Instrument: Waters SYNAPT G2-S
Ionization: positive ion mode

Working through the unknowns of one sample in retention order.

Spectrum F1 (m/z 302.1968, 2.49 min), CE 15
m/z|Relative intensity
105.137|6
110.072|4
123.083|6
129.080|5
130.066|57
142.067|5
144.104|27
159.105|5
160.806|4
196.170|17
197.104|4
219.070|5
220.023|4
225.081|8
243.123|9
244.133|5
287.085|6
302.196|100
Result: Precursor loses C3H9N to 243.123. By mass alone: 130.066 C9H8N+. Possible markers: 130.066 (indole methylene).

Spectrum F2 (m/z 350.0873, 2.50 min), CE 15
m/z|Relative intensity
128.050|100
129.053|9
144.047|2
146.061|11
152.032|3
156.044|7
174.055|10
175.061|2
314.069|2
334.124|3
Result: Best ion formula, uncertain: C16H16NO8+. Estimated probability 0.60.
Annotated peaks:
128.050 C9H6N+
146.061 C9H8NO+
156.044 C10H6NO+
174.055 C10H8NO2+

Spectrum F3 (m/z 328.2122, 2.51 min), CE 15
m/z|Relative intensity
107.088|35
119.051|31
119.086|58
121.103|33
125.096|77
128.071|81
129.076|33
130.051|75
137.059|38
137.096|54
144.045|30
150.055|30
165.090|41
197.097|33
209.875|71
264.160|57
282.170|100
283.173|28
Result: Best ion formula, uncertain: C17H30NO5+. This spectrum alone may not be enough to confirm it. Estimated probability 0.65.
Annotated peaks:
119.051 C8H7O+
119.086 C9H11+
125.096 C8H13O+
128.071 C6H10NO2+
130.051 C5H8NO3+
137.059 C8H9O2+
137.096 C9H13O+
144.045 C9H6NO+
150.055 C8H8NO2+
165.090 C10H13O2+
197.097 C14H13O+
264.160 C15H22NO3+
282.170 C15H24NO4+

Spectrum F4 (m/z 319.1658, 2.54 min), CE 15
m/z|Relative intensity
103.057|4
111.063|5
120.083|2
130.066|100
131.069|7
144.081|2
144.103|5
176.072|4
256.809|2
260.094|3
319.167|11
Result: [M+H]+ of C17H22N2O4; best candidate, uncertain: C[N+](C)(C)CC(CC(=O)[O-])OC(=O)Cc1c[nH]c2ccccc12. Estimated probability 0.60.
Possible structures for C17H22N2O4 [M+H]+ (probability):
C[N+](C)(C)CC(CC(=O)[O-])OC(=O)Cc1c[nH]c2ccccc12: 60%
none of these: 40%
Annotated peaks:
130.066 C9H8N+
144.103 C7H14NO2+
319.167 C17H23N2O4+ (precursor)

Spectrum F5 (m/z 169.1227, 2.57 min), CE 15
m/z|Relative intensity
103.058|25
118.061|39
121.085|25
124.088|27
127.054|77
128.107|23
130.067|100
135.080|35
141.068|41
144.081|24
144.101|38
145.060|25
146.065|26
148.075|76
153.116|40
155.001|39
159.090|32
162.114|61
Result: Best ion formula, uncertain: C10H17O2+. This scan alone may not settle the call. Much of the strong signal is not assigned to this ion.

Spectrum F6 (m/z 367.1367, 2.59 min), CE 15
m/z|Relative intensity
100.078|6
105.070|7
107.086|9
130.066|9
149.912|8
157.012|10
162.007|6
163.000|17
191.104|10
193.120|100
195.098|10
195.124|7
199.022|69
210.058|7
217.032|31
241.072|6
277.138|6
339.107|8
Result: Best ion formula, uncertain: C16H24NaO8+. Estimated probability 0.58.
Annotated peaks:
105.070 C8H9+
107.086 C8H11+
157.012 C4H6NaO5+
163.000 C6H4NaO4+
191.104 C10H16NaO2+
193.120 C10H18NaO2+
195.098 C9H16NaO3+
199.022 C6H8NaO6+
217.032 C6H10NaO7+
241.072 C11H13O6+
339.107 C14H20NaO8+

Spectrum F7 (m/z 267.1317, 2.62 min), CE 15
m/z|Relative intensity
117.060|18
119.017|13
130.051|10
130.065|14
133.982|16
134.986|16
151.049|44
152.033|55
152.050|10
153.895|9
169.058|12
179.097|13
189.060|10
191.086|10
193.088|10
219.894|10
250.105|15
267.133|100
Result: Best ion formula, uncertain: C11H20N2NaO4+. This scan alone may not settle the call.

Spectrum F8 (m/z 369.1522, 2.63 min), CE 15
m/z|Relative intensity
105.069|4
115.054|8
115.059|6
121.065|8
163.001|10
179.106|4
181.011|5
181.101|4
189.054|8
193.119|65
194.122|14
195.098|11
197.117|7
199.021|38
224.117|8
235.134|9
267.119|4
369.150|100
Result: Best ion formula, uncertain: C16H26NaO8+. Estimated probability 0.62.
Annotated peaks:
115.054 C9H7+
121.065 C8H9O+
163.001 C6H4NaO4+
179.106 C11H15O2+
181.011 C6H6NaO5+
181.101 C14H13+
189.054 C11H9O3+
193.119 C10H18NaO2+
195.098 C9H16NaO3+
199.021 C6H8NaO6+
235.134 C14H19O3+
267.119 C12H20NaO5+
369.150 C16H26NaO8+ (precursor)

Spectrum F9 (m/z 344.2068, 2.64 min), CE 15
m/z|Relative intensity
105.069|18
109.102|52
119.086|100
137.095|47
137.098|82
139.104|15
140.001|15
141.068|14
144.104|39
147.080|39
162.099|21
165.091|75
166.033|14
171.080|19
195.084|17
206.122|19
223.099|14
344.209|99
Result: Best ion formula, uncertain: C17H30NO6+. This scan alone may not settle the call.

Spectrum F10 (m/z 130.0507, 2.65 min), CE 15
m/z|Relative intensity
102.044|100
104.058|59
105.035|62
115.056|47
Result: Best ion formula, uncertain: C5H8NO3+. This scan alone may not settle the call. Much of the strong signal is not assigned to this ion.

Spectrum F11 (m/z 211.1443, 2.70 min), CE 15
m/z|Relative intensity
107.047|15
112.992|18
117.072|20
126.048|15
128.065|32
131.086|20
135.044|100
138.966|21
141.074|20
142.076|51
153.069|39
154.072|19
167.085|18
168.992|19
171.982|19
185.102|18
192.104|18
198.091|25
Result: Best ion formula, uncertain: C11H19N2O2+. Much of the strong signal is not assigned to this ion.

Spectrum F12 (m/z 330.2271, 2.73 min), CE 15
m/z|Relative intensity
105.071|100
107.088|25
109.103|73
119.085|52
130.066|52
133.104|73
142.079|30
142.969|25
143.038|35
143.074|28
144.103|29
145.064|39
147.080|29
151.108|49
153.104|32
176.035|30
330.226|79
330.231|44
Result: By mass alone: 153.104 C8H13N2O+, 144.103 C7H14NO2+, 130.066 C9H8N+, 109.103 C8H13+, 105.071 C8H9+. Possible markers: 130.066 (indole methylene).

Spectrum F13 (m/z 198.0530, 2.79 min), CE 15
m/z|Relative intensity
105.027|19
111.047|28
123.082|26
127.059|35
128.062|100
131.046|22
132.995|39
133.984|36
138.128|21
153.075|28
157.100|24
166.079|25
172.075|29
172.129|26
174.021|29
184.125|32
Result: Ion formula C10H9NNaO2+; adduct and structure open. This ion alone may not settle the call. Much of the strong signal is not assigned to this ion.

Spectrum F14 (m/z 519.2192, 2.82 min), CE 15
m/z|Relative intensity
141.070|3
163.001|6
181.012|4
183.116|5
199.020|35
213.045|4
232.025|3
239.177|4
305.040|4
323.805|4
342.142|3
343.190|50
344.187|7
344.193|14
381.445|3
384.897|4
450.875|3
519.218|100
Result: Best ion formula, uncertain: C25H36NaO10+. Estimated probability 0.81.
Annotated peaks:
141.070 C11H9+
163.001 C6H4NaO4+
199.020 C6H8NaO6+
519.218 C25H36NaO10+ (precursor)

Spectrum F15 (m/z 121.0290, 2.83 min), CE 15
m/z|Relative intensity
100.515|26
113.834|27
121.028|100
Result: Ion formula C7H5O2+; adduct and structure open. Possibly formed in the source.

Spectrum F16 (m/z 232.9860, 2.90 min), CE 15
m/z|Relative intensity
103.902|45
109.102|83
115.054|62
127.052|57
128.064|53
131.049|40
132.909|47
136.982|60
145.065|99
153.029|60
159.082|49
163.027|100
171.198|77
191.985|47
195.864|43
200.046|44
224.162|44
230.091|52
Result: Precursor loses SO3 to 153.029.

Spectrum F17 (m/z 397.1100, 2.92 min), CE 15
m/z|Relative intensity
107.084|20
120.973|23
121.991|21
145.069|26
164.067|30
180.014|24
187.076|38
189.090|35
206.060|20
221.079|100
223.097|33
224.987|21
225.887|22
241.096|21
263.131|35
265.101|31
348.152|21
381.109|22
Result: Precursor loses C6H8O6 to 221.079. Tentative formulas, best first: C14H25N2O7S2+, score 0.10.

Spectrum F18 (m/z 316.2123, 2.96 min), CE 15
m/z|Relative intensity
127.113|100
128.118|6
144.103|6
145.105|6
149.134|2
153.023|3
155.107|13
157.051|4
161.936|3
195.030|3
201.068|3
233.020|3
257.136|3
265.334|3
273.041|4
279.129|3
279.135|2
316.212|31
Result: Best ion formula, uncertain: C16H30NO5+. Class: Fatty Acyls. Estimated probability 0.82.
Annotated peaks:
127.113 C8H15O+
144.103 C7H14NO2+
155.107 C9H15O2+
316.212 C16H30NO5+ (precursor)

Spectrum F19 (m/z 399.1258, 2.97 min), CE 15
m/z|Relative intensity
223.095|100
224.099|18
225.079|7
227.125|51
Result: Best ion formula, uncertain: C16H24NaO10+. Estimated probability 0.70.
Annotated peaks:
223.095 C10H16NaO4+
227.125 C10H20NaO4+

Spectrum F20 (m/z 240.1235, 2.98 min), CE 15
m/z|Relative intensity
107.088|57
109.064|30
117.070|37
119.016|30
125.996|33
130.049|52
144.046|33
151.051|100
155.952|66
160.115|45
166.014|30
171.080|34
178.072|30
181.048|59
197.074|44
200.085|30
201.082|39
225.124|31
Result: Best ion formula, uncertain: C12H18NO4+. This scan alone may not settle the call. Much of the strong signal is not assigned to this ion.

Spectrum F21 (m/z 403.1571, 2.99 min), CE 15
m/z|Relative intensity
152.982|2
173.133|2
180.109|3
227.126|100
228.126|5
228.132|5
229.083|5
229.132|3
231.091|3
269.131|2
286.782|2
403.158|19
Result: Ion C16H28NaO10+, likely [M+Na]+ of C16H28O10; structure open. Estimated probability 0.76.
Annotated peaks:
227.126 C10H20NaO4+
403.158 C16H28NaO10+ (precursor)

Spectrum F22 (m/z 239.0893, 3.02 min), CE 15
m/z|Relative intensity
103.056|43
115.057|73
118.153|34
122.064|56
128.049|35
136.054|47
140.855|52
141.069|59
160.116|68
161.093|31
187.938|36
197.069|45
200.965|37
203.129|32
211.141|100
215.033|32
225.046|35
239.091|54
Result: No confident match or formula.

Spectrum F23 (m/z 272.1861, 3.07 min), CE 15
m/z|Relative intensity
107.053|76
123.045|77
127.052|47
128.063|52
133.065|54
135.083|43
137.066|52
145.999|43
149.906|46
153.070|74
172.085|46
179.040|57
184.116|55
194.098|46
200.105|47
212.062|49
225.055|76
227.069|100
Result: Best ion formula, uncertain: C14H26NO4+. This spectrum alone may not be enough to confirm it. Much of the strong signal is not assigned to this ion.

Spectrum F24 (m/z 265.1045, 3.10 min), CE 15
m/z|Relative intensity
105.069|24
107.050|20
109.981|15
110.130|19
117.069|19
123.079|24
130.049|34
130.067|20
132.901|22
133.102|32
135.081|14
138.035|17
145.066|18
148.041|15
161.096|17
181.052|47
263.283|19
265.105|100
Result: Best ion formula, uncertain: C14H17O5+. This spectrum alone may not be enough to confirm it. Much of the strong signal is not assigned to this ion.

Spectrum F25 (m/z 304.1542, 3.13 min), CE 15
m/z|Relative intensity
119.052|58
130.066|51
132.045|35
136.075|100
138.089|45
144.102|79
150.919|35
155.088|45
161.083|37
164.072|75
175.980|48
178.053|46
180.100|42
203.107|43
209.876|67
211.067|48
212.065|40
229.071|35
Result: Best ion formula, uncertain: C17H22NO4+. Much of the strong signal is not assigned to this ion.
